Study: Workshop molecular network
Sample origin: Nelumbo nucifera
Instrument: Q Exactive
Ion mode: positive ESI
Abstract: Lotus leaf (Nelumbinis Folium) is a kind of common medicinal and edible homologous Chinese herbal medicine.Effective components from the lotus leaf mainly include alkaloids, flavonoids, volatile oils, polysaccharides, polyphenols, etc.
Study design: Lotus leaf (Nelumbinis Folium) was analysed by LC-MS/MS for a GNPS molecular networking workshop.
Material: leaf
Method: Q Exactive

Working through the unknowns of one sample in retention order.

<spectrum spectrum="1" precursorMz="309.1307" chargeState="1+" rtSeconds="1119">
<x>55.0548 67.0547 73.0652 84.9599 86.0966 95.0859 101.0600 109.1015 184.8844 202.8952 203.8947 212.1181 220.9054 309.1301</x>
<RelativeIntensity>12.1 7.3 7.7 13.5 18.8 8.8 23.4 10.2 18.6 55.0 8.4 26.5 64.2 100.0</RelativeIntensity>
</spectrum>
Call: Fragments with one fitting formula: 109.1015 C8H13+, 101.0600 C5H9O2+, 95.0859 C7H11+, 86.0966 C5H12N+, 73.0652 C4H9O+, 67.0547 C5H7+, 55.0548 C4H7+. Often a marker: 86.0966 (leucine or isoleucine immonium); isomers are possible.

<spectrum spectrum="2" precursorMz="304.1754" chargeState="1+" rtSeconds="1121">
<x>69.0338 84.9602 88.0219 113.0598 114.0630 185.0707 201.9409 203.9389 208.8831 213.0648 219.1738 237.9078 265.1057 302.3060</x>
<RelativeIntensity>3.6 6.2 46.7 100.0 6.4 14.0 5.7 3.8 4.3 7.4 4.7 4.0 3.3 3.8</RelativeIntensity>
<assignment>"" "" "" "C6H9O2+ loss of C8H17NO4" "" "" "" "" "" "" "" "" "" ""</assignment>
</spectrum>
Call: Best ion formula, uncertain: C14H26NO6+. (p = 0.86)

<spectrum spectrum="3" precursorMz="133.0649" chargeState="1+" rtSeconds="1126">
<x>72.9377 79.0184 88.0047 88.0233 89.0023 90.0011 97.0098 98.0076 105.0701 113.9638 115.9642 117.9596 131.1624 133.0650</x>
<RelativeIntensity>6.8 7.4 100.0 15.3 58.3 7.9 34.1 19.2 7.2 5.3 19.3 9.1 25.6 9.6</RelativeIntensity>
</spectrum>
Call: Best ion formula, uncertain: C9H9O+. This spectrum alone may not be enough to confirm it. Some main peaks are unassigned, so the spectrum may be mixed.

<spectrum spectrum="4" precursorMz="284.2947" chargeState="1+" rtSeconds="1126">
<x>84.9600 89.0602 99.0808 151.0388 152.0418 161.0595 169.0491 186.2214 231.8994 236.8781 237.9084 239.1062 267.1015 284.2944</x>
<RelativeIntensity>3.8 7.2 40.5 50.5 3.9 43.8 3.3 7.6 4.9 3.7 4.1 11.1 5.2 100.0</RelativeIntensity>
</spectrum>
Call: Likely formula C18H37NO ([M+H]+, ion C18H38NO+).

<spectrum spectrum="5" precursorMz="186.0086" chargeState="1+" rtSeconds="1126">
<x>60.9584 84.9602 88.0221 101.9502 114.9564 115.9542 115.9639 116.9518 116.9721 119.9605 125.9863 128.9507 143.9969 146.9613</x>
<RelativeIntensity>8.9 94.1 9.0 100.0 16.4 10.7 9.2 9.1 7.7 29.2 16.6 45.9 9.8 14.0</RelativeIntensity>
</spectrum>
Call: Reads as inorganic or metal-containing ion. (p = 0.80)

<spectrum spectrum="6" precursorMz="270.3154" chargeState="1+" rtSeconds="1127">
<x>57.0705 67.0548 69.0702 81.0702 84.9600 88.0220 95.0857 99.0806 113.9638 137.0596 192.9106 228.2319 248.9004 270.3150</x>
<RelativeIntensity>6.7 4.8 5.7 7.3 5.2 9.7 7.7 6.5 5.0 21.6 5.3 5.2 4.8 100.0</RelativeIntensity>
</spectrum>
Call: Best ion formula, uncertain: C18H40N+.

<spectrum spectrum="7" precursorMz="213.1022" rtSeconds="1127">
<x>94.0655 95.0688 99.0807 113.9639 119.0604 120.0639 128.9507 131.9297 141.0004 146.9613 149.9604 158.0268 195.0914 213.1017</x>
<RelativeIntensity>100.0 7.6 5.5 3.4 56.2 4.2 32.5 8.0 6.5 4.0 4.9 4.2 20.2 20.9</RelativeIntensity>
<assignment>"C6H8N+ from *Nc1ccccc1" "" "" "" "C7H7N2+ loss of C6H6O" "" "" "" "" "" "" "" "C13H11N2+ loss of H2O" "C13H13N2O+ precursor"</assignment>
</spectrum>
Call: [M+H]+ of C13H12N2O, probably 1,3-Diphenylurea, O=C(Nc1ccccc1)Nc1ccccc1. Class: Benzene and substituted derivatives. (p = 0.73).
Structure candidates for C13H12N2O [M+H]+, most likely first: 1,3-Diphenylurea, O=C(Nc1ccccc1)Nc1ccccc1: 0.73; none of these: 0.27

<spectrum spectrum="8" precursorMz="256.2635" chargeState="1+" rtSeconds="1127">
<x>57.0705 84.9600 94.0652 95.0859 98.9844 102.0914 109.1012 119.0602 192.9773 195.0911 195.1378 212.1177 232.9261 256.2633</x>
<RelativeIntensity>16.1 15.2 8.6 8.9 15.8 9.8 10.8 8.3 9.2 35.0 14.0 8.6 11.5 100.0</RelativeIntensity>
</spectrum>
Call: Ion formula C16H34NO+; adduct and structure open.

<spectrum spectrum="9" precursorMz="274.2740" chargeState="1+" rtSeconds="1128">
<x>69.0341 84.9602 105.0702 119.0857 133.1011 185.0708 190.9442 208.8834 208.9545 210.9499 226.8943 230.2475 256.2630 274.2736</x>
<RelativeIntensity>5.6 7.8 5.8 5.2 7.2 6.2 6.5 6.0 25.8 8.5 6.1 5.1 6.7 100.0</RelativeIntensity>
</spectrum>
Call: Ion formula C16H36NO2+; adduct and structure open.

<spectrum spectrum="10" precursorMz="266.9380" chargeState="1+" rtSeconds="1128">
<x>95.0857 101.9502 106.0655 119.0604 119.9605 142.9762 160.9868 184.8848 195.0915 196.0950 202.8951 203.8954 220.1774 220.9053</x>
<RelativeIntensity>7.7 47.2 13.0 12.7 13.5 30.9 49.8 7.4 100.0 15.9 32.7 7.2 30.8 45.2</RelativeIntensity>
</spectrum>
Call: No annotation.

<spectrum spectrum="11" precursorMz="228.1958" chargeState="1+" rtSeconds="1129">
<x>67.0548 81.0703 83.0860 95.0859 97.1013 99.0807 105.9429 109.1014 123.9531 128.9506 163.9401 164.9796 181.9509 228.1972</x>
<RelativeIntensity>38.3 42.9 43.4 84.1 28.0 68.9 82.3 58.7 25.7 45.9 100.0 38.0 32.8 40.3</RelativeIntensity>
<assignment>"C5H7+ loss of C8H19NO2" "C6H9+ loss of C7H17NO2" "C6H11+ loss of C7H15NO2" "C7H11+ loss of C6H15NO2" "C7H13+ loss of C6H13NO2" "C6H11O+ loss of C7H15NO" "" "C8H13+ loss of C5H13NO2" "" "" "" "" "" "C13H26NO2+ precursor"</assignment>
</spectrum>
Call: Ion formula C13H26NO2+; adduct and structure open. (p = 0.99)

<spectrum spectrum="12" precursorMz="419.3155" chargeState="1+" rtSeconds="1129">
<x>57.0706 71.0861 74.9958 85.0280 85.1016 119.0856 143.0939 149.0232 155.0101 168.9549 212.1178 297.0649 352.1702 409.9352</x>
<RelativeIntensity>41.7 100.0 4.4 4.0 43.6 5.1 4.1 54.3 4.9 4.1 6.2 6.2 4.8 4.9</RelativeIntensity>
<assignment>"C4H9+" "C5H11+" "" "" "C6H13+" "C9H11+" "" "C8H5O3+" "" "" "" "" "" ""</assignment>
</spectrum>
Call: Likely formula C26H42O4 ([M+H]+, ion C26H43O4+). (p = 0.95).
Structure candidates for C26H42O4 [M+H]+, most likely first: Diisononyl phthalate, CC(C)CCCCCCOC(=O)c1ccccc1C(=O)OCCCCCCC(C)C: 0.30; Bis(3,5,5-trimethylhexyl) phthalate, CC(CCOC(=O)c1ccccc1C(=O)OCCC(C)CC(C)(C)C)CC(C)(C)C: 0.05; bis(2,4-dimethylheptyl) benzene-1,2-dicarboxylate, CCCC(C)CC(C)COC(=O)c1ccccc1C(=O)OCC(C)CC(C)CCC: 0.03; none of these: 0.62

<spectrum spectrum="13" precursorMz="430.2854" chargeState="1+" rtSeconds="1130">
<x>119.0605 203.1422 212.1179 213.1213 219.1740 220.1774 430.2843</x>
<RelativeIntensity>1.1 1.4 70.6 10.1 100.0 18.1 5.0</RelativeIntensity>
<assignment>"" "" "C13H14N3+" "" "C15H23O+" "" "C28H36N3O+ precursor"</assignment>
</spectrum>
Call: Best ion formula, uncertain: C28H36N3O+. (p = 0.63).
Structure candidates for C28H35N3O [M+H]+, most likely first: CC(C)(C)c1cc(CNC(=Nc2ccccc2)Nc2ccccc2)cc(C(C)(C)C)c1O (in silico): 0.13; none of these: 0.87

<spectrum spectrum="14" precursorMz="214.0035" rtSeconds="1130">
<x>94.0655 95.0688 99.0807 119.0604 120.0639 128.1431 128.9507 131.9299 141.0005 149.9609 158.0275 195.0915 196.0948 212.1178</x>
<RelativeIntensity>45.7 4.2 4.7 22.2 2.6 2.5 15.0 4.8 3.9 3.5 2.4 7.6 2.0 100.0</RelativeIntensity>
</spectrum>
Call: No confident match or formula.

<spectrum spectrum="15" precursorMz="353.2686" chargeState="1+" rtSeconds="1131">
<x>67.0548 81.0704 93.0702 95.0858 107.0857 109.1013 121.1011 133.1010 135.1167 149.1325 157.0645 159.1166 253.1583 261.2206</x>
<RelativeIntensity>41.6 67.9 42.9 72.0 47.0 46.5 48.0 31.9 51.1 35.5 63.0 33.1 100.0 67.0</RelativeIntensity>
<assignment>"C5H7+" "C6H9+" "C7H9+" "C7H11+" "C8H11+" "C8H13+" "C9H13+" "C10H13+" "C10H15+" "C11H17+" "C11H9O+ loss of C10H28O3" "C12H15+ loss of C9H22O4" "" ""</assignment>
</spectrum>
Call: Ion formula C21H37O4+; adduct and structure open. (p = 1.00)

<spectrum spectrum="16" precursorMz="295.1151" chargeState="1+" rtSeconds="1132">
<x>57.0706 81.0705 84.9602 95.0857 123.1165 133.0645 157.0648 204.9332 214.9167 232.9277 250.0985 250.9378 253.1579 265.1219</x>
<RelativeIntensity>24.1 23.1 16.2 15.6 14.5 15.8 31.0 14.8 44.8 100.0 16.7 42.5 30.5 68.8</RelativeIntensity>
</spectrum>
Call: Fragments with one fitting formula: 133.0645 C9H9O+, 95.0857 C7H11+.

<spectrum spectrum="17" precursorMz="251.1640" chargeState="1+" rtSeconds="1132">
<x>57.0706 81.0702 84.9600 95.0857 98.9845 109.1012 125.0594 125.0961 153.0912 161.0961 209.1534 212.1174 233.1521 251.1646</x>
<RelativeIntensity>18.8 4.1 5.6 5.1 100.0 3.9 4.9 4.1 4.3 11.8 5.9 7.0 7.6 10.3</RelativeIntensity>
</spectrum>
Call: Likely formula C15H22O3 ([M+H]+, ion C15H23O3+). Some main peaks are unassigned, so the spectrum may be mixed.

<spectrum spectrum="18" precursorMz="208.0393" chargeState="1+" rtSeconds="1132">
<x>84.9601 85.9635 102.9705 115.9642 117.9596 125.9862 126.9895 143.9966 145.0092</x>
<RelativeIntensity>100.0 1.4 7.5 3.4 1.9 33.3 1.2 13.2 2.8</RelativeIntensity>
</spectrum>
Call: Reads as calcium adduct ion (CaC7H10N3O2+). (p = 0.80)

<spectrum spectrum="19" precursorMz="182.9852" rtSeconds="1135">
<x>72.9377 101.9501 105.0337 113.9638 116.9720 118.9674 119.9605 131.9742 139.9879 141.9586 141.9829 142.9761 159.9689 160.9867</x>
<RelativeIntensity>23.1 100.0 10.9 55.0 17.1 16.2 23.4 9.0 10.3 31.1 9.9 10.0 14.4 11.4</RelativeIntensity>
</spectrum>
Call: Reads as inorganic or metal-containing ion. (p = 0.80)

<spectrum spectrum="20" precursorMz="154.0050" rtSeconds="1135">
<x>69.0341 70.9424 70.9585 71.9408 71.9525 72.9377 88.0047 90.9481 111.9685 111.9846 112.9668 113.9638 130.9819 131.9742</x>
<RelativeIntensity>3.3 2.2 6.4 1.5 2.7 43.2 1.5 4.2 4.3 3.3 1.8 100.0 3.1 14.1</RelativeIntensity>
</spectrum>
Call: Reads as inorganic or metal-containing ion. (p = 0.80)

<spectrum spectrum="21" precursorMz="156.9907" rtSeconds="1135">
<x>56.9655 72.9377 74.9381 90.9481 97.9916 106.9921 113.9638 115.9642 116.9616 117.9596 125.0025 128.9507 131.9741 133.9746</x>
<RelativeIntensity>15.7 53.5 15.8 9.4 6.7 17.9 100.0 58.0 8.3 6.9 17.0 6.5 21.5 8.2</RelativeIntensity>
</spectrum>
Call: Reads as inorganic or metal-containing ion. (p = 0.80)

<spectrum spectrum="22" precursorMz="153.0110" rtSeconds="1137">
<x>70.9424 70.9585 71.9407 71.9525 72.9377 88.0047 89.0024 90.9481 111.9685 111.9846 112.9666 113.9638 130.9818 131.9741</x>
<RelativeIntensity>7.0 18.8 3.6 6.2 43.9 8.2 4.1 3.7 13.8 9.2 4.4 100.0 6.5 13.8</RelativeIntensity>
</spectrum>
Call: Reads as inorganic or metal-containing ion. (p = 0.80)

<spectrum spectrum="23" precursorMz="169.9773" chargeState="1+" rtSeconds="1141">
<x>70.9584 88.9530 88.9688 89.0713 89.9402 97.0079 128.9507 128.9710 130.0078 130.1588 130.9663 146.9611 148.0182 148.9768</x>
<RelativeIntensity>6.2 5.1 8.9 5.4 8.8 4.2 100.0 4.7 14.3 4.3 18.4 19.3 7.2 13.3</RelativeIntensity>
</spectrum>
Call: Reads as inorganic or metal-containing ion. (p = 0.80)

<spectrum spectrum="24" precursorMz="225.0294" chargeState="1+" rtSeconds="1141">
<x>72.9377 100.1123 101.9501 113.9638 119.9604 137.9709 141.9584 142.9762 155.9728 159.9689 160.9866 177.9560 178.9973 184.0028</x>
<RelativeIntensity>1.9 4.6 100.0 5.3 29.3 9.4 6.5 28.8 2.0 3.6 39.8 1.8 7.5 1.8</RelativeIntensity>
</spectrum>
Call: Reads as inorganic or metal-containing ion. (p = 0.80)

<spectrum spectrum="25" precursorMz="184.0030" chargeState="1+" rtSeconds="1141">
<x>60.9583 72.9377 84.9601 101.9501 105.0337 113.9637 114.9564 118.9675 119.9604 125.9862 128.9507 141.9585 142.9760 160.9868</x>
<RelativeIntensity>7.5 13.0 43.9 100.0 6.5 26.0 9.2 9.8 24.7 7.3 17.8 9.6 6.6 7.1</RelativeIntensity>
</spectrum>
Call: Reads as inorganic or metal-containing ion. (p = 0.80)

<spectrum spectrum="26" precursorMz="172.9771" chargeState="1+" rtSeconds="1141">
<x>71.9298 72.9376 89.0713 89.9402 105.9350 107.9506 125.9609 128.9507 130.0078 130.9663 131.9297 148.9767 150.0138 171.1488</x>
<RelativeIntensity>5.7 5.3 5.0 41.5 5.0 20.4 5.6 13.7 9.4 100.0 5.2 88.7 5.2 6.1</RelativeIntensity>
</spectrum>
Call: Reads as inorganic or metal-containing ion. (p = 0.80)

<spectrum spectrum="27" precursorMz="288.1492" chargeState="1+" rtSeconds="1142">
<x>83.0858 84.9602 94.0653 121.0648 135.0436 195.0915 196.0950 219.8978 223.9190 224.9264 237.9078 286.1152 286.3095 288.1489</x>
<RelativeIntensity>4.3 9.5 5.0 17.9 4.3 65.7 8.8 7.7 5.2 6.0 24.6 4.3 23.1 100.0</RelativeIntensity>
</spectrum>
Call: Likely formula C19H17N3 ([M+H]+, ion C19H18N3+).

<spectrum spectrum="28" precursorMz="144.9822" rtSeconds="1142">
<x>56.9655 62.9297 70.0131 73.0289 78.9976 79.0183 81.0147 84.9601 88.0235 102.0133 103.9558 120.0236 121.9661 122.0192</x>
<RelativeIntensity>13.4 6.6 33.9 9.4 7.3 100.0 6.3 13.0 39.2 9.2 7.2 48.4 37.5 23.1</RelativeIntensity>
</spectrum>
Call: Precursor loses C2H4O2 to 84.9601.

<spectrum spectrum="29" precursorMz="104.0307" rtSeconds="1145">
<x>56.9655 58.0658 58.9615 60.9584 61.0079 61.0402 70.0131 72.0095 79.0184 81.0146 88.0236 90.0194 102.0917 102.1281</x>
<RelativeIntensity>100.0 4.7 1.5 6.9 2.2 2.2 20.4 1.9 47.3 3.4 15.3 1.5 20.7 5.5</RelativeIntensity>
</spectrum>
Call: Unknown.
